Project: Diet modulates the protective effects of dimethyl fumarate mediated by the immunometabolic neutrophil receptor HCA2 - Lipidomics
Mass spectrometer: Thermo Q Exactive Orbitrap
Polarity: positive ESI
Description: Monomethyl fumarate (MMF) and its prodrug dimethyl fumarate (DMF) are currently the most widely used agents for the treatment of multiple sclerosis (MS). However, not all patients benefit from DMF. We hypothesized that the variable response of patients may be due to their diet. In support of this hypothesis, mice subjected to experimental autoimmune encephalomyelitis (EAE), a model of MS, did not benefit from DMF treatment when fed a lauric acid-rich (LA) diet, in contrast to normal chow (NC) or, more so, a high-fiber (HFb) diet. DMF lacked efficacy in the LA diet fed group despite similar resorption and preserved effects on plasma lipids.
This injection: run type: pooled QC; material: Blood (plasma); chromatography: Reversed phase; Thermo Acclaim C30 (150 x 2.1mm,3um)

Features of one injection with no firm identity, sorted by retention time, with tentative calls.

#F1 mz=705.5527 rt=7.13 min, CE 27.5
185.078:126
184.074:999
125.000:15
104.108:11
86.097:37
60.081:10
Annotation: Likely the lipid SM 33:1;O3 (C38H77N2O7P, [M+H]+). Another ion of the same compound would help confirm this. The spectrum may be mixed.
Assigned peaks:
184.074 C5H15NO4P+

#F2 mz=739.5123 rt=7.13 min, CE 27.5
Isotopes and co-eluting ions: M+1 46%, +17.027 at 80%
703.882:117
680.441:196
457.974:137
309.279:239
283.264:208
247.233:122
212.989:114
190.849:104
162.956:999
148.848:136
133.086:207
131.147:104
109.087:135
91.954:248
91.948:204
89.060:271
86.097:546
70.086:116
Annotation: Mass differences fit C3H9N to 680.441. By mass alone: 89.060 C4H9O2+, 86.097 C5H12N+. Formula: undetermined. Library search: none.

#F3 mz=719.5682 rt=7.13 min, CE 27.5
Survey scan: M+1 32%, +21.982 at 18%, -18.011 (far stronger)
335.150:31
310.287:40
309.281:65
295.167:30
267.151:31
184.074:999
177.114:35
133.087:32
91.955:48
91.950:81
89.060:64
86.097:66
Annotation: Tentative composition C39H80N2O7P+.
Assigned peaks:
86.097 C5H12N+
184.074 C5H15NO4P+
309.281 C20H37O2+
